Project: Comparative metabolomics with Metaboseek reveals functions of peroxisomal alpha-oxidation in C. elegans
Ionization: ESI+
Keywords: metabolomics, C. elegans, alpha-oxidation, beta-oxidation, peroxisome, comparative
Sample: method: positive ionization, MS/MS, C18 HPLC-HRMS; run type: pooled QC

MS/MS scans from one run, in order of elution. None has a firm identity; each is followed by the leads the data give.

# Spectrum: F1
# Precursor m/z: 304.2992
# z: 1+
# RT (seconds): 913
'304.2990','100' C21H38N+ precursor
'91.0542','33' C7H7+
'212.2365','20' C14H30N+ loss of C7H8
'58.0656','16' C3H8N+
'179.0901','2'
'179.1300','2'
'135.0992','2'
'177.8842','2'
'179.0992','2'
'85.8990','2'
'128.0996','2'
'85.8841','2'
'72.9651','2'
'85.8754','2'
'179.0363','1'
END
Tentatively Benzododecinium, CCCCCCCCCCCC[N+](C)(C)Cc1ccccc1 or a related isomer (C21H38N, [M]+). The call may need more than this one scan.
Structure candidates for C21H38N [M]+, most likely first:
- Benzododecinium, CCCCCCCCCCCC[N+](C)(C)Cc1ccccc1 60%
- something else 40%

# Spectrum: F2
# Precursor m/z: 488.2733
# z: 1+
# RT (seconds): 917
'488.2733','100' C22H44NNaO7P+ precursor
'120.9659','46'
'325.2728','45' C20H37O3+
'164.0079','32' C2H8NNaO4P+
'445.2311','16' C20H39NaO7P+ loss of C2H5N
'83.0857','7' C6H11+
'69.0701','5' C5H9+
'195.0018','4' C3H9NaO6P+
'304.0515','4'
'95.0856','4' C7H11+
'97.1012','4' C7H13+
'81.0701','4' C6H9+
'169.1808','4'
'179.0874','4'
'55.0548','4' C4H7+
'85.8653','4'
'155.0900','4'
'86.0817','3'
END
Ion formula C22H44NNaO7P+; adduct and structure open.

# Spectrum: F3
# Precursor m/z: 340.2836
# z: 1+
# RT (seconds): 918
'62.0605','100' C2H8NO+
'340.2841','26' C20H38NO3+ precursor
'322.2732','19' C20H36NO2+ loss of H2O
'88.0393','10' C3H6NO2+
'95.0856','10' C7H11+
'81.0701','8' C6H9+
'243.2103','5' C18H27+ loss of C2H11NO3
'67.0547','5' C5H7+
'69.0704','5' C5H9+
'121.1011','5' C9H13+
'109.1010','4' C8H13+
'179.0847','4'
'70.0291','4'
'107.0856','4'
'135.1165','3'
'219.2104','3'
'226.0974','3'
'131.0854','3'
END
A weak lead: NAE 18:1;O2, C20H39NO4, [M+H-H2O]+.

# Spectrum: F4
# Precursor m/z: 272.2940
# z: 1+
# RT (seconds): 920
'254.2832','100' C17H36N+ loss of H2O
'272.2935','17' C17H38NO+ precursor
'83.0856','12' C6H11+
'85.8753','7'
'62.0605','7' C2H8NO+
'85.8869','7'
'179.0349','7'
'97.1013','7' C7H13+
'101.8507','6'
'169.1788','6'
'80.9020','6'
'144.9429','6'
END
A weak lead: SPB 17:0;O, C17H37NO, [M+H]+.

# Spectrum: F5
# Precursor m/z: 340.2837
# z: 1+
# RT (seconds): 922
'62.0605','100' C2H8NO+
'340.2837','29' C20H38NO3+ precursor
'322.2730','19' C20H36NO2+ loss of H2O
'88.0394','10' C3H6NO2+
'95.0854','8' C7H11+
'81.0701','8' C6H9+
'67.0546','7' C5H7+
'109.1009','5' C8H13+
'261.2207','5' C18H29O+ loss of C2H9NO2
'121.1008','5' C9H13+
'93.0699','4' C7H9+
'135.1164','4'
'107.0854','4'
'69.0702','4'
'219.2102','4'
'243.2099','4'
'83.0857','3'
'70.0291','3'
END
A weak lead: NAE 18:1;O2, C20H39NO4, [M+H-H2O]+.

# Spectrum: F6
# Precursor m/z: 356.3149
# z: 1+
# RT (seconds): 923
'282.2784','100' C18H36NO+ loss of C3H6O2
'356.3150','97' C21H42NO3+ precursor
'296.2936','12' C19H38NO+ loss of C2H4O2
'62.0605','10' C2H8NO+
'223.8681','8'
'304.0469','6'
'124.1594','3'
'217.7492','3'
'85.8840','3'
'75.9872','3'
'353.7601','3'
'96.8801','2'
'56.0640','2'
END
Ion formula C21H42NO3+; adduct and structure open. This scan alone may not settle the call.

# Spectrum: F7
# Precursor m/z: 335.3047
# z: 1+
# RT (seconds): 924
'335.3047','100' C21H39N2O+ precursor
'317.2943','54' C21H37N2+ loss of H2O
'149.1070','31' C9H13N2+
'85.8776','4'
'179.0875','4'
'228.9683','4'
'179.0790','3'
'136.9921','3'
'157.8127','3'
'81.9501','2'
'73.9088','2'
'54.0094','2'
END
Ion formula probably C21H39N2O+.
Structure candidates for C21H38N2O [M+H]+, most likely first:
- 1-(1H-imidazol-5-yl)-2-tetradecylcyclobutan-1-ol, CCCCCCCCCCCCCCC1CCC1(O)c1cnc[nH]1 4%
- 1-(1H-imidazol-2-yl)-2-tetradecylcyclobutan-1-ol, CCCCCCCCCCCCCCC1CCC1(O)c1ncc[nH]1 4%
- CCCCCCCCn1ccc(=NCC(O)CCCCCC)cc1 (in silico) 3%
- something else 89%

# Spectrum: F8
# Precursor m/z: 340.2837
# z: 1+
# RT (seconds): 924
'62.0605','100' C2H8NO+
'340.2834','22' C20H38NO3+ precursor
'322.2732','17' C20H36NO2+ loss of H2O
'88.0395','9' C3H6NO2+
'67.0546','8' C5H7+
'95.0856','7' C7H11+
'179.0901','6'
'81.0701','6' C6H9+
'225.8640','6'
'109.1009','5' C8H13+
'219.2104','4' C16H27+
'57.0704','4'
'85.8740','4'
'121.1007','4'
'179.0994','4'
'111.1466','3'
'70.0290','3'
'159.1171','3'
END
A weak lead: NAE 18:1;O2, C20H39NO4, [M+H-H2O]+.

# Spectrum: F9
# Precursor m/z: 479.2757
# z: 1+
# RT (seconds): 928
'325.2727','100' C20H37O3+
'155.0100','42' C3H8O5P+
'461.2640','40' C23H42O7P+ loss of H2O
'95.0854','17' C7H11+
'69.0702','15' C5H9+
'304.0512','12'
'83.0857','11' C6H11+
'97.1010','10' C7H13+
'179.8573','10'
'179.0773','9'
'155.0800','9'
'124.1381','9'
'57.0704','9' C4H9+
'399.3524','9'
'109.1009','8' C8H13+
'85.8799','8'
'416.3526','8'
'141.8245','8'
END
Ion formula probably C23H44O8P+.

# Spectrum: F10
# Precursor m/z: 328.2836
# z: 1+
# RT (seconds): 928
'62.0604','100' C2H8NO+
'328.2832','25' C19H38NO3+ precursor
'310.2729','22' C19H36NO2+ loss of H2O
'88.0393','11' C3H6NO2+
'95.0854','10' C7H11+
'81.0700','7' C6H9+
'94.1239','6'
'239.2721','5' C17H35+ loss of C2H3NO3
'119.0850','5' C9H11+
'215.1803','5'
'135.0948','5'
'131.9199','5'
'124.0785','5'
'69.0701','5' C5H9+
'133.1017','5' C10H13+
'70.0595','4'
END
A weak lead: NAE 17:1;O, C19H37NO3, [M+H]+.

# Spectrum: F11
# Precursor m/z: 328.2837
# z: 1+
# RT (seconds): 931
'62.0605','100' C2H8NO+
'310.2730','22' C19H36NO2+ loss of H2O
'328.2836','20' C19H38NO3+ precursor
'88.0395','9' C3H6NO2+
'95.0854','7' C7H11+
'67.0546','5' C5H7+
'69.0702','4' C5H9+
'304.0515','4'
'81.0700','4' C6H9+
'109.1010','4'
'83.0856','3'
'93.0698','3'
'292.2636','3'
'133.1009','3'
'55.0548','3'
'79.0544','2'
'57.0704','2'
'179.0862','2'
END
A weak lead: NAE 17:1;O, C19H37NO3, [M+H]+.

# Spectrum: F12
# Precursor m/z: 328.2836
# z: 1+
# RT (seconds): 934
'62.0605','100' C2H8NO+
'310.2732','25' C19H36NO2+ loss of H2O
'328.2837','24' C19H38NO3+ precursor
'88.0394','11' C3H6NO2+
'95.0855','7' C7H11+
'81.0701','6' C6H9+
'109.1010','4' C8H13+
'69.0702','4'
'67.0546','3'
'231.2105','3'
'57.0704','3'
'83.0857','3'
'70.0291','3'
'97.1011','3'
'133.1007','2'
END
A weak lead: NAE 17:1;O, C19H37NO3, [M+H]+.

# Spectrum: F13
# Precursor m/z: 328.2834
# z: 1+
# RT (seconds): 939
'62.0605','100' C2H8NO+
'328.2836','27' C19H38NO3+ precursor
'310.2731','27' C19H36NO2+ loss of H2O
'88.0393','10' C3H6NO2+
'81.0700','7' C6H9+
'223.8739','6'
'95.0855','6' C7H11+
'69.0703','5' C5H9+
'83.0857','4' C6H11+
'304.0496','4'
'67.0547','3'
'57.0704','3'
'179.0813','3'
'109.1008','3'
'231.2093','3'
'55.0547','3'
'119.0854','2'
'97.1014','2'
END
A weak lead: NAE 17:1;O, C19H37NO3, [M+H]+.

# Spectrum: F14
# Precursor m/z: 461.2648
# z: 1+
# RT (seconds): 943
'461.2649','100' C23H42O7P+ precursor
'155.0100','47' C3H8O5P+
'136.9995','44' C3H6O4P+
'98.9840','15' H4O4P+
'69.0702','14' C5H9+
'325.2722','12' C20H37O3+
'81.0699','12' C6H9+
'55.0547','10' C4H7+
'57.0340','10' C3H5O+
'83.0856','9' C6H11+
'179.0884','8'
'169.1806','7'
'155.0771','6'
'135.0887','6'
'95.0854','6' C7H11+
'57.0703','6' C4H9+
'85.8782','6'
'179.0788','6'
END
Ion formula probably C23H42O7P+. This ion alone may not settle the call.

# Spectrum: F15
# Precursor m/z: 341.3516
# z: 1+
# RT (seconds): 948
'341.3515','100' C21H45N2O+ precursor
'86.0965','84' C5H12N+
'324.3253','15' C21H42NO+ loss of NH3
'103.1228','12' C5H15N2+
'224.1539','7'
'224.1415','6'
'179.0842','5'
'304.0542','5'
'179.8618','4'
'69.0702','4' C5H9+
'228.1184','4'
'85.8755','4'
'179.0931','4'
'205.2494','4'
'124.1577','3'
'116.0928','3'
'158.9354','3'
'120.8607','3'
END
C21H45N2O+; most likely C21H44N2O as [M+H]+. No structure assigned. This scan alone may not settle the call.
